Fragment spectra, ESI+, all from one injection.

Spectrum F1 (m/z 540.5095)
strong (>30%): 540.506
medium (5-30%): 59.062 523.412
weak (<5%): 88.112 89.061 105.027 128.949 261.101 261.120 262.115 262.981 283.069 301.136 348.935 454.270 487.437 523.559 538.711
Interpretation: Fragments with one fitting formula: 89.061 C4H9O2+, 88.112 C5H14N+, 59.062 C2H7N2+. Retention 335 s.

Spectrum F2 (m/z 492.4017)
strong (>30%): 102.129 492.406 [C30H54NO4+ precursor]
medium (5-30%): 149.023 [C8H5O3+] 391.286 [C24H39O4+]
weak (<5%): 101.110 369.018 475.191
Interpretation: Tentative composition C30H54NO4+. Estimated probability 0.81. Retention 385 s.

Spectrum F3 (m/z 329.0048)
strong (>30%): 98.985 252.998 329.006
medium (5-30%): 59.063 80.976 88.110 123.112 128.953 174.990 174.999 176.990 251.002 255.118 270.140 294.243 311.158 311.253 312.262
Interpretation: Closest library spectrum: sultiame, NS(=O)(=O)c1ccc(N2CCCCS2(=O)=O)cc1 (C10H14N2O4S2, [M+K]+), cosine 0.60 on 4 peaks; too weak to name it. Retention 136 s.

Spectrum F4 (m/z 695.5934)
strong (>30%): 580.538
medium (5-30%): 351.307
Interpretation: Tentative formulas, best first: C46H79O4+, score 0.14. Retention 201 s.

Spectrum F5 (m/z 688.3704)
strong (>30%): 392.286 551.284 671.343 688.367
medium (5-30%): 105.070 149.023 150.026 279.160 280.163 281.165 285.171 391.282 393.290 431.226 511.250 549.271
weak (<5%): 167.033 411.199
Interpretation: Losses from the precursor: NH3 to 671.343. Fragments with one fitting formula: 105.070 C8H9+. Retention 226 s.

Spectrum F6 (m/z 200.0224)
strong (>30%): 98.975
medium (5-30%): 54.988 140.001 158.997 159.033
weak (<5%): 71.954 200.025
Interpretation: Probably not a sample metabolite as such: calcium adduct ion, CaC6H10NO4+. Estimated probability 0.80. Retention 143 s.

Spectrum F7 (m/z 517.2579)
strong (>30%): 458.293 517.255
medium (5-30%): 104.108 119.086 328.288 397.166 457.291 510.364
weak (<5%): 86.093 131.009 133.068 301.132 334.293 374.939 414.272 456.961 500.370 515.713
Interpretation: Fragments with one fitting formula: 119.086 C9H11+, 104.108 C5H14NO+. Retention 115 s.

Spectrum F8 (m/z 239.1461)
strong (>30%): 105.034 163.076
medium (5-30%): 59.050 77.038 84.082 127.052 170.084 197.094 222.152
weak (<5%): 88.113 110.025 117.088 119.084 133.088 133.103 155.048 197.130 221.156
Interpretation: Fragments with one fitting formula: 77.038 C6H5+, 59.050 C3H7O+. Retention 264 s.

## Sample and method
Organism or sample type: Mus musculus
Sample metadata: strain: C57BL/6; material: lipid standards; run type: standard
Project: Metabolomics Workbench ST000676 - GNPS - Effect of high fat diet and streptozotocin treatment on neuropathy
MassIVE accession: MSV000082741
